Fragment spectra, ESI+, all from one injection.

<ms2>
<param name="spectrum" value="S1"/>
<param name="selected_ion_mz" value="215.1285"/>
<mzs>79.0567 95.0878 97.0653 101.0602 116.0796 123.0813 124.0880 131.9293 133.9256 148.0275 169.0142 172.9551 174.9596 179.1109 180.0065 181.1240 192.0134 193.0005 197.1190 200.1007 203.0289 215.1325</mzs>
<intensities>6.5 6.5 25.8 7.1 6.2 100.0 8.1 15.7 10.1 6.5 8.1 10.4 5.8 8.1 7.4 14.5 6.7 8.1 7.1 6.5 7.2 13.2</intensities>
<label>"" "" "C6H9O+" "C5H9O2+" "" "C8H11O+" "" "" "" "" "" "" "" "" "" "" "" "" "C11H17O3+" "" "" ""</label>
</ms2>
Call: Tentative composition C11H19O4+. Observed at 5.3 min.

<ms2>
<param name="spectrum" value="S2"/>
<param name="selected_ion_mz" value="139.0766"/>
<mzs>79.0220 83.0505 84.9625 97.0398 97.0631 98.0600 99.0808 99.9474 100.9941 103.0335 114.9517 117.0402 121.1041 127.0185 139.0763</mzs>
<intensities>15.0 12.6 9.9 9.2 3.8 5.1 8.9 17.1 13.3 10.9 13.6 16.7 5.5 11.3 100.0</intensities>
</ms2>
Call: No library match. Formula: undetermined. Observed at 5.2 min.

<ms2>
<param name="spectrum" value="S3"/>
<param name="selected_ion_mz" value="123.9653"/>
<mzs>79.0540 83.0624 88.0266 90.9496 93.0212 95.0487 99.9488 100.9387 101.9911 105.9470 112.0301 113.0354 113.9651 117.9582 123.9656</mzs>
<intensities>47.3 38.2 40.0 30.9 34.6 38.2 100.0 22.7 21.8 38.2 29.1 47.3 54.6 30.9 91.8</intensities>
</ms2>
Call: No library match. Formula: undetermined. Observed at 5.5 min.

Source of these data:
Acquired on: maXis 4G
Study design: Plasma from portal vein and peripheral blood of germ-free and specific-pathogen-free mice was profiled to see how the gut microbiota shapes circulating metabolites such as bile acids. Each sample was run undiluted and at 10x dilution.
Run type: blank
Title: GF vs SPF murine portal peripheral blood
Keywords: blood, mouse, bile acids, portal, peripheral, SPF
MassIVE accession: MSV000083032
